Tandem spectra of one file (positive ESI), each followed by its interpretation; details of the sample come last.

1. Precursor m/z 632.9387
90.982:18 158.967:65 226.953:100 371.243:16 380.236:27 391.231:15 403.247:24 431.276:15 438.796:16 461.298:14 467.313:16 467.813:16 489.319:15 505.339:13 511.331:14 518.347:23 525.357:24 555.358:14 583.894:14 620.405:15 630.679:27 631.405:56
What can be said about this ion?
Likely inorganic or metal-containing ion. A better scan would help confirm this. It comes off at 711 s.

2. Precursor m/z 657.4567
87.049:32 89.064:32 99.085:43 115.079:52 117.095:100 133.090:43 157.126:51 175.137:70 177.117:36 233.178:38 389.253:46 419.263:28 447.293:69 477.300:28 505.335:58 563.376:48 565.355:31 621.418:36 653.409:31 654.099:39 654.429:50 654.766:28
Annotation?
Best ion formula, uncertain: C34H66NaO10+. This spectrum alone may not be enough to confirm it. Some main peaks are unassigned, so the spectrum may be mixed. It comes off at 574 s.

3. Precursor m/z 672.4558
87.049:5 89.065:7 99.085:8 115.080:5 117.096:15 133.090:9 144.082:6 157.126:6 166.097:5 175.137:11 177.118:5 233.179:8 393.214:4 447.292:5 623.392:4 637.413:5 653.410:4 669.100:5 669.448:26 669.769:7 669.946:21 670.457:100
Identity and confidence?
Best ion formula, uncertain: C32H66NO13+. This spectrum alone may not be enough to confirm it. Some main peaks are unassigned, so the spectrum may be mixed. It comes off at 533 s.

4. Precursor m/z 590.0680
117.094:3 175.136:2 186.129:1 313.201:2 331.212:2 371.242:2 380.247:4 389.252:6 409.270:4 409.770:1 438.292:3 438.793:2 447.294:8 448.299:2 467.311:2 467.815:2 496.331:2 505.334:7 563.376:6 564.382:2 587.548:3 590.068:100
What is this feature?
Likely inorganic or metal-containing ion. A better scan would help confirm this. It comes off at 607 s.

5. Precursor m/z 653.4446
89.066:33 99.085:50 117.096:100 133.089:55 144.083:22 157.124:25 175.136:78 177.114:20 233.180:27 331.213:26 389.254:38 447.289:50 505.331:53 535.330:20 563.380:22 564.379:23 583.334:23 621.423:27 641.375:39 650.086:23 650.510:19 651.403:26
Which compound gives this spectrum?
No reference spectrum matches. Formula: undetermined. Mass differences fit CH4O to 621.423. It comes off at 526 s.

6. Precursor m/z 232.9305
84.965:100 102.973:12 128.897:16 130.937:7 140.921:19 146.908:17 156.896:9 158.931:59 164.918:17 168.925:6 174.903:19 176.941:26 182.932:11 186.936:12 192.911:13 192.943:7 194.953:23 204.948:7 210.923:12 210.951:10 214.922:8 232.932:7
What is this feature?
Likely inorganic or metal-containing ion. It comes off at 749 s.

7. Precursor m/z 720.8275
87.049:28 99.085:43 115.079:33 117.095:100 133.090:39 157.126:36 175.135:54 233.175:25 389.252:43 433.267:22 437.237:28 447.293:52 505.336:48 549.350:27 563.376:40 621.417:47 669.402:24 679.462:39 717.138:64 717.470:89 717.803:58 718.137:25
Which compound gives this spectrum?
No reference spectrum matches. Formula: undetermined. It comes off at 581 s.

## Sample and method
Species: Mus musculus
Acquired on: impact
Study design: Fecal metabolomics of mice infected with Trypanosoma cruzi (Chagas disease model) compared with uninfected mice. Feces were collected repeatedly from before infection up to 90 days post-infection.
Infection phase: post
Latitude and longitude as deposited: 32.84 N, 117.26 W
Time: day 10 post-infection
Treatment: uninfected control
Extract: 50% methanol
Material: feces
Method: LC-MS C18 positive ESI, maXis Impact
Health: healthy
Keywords: Chagas, fecal, Trypanosoma cruzi
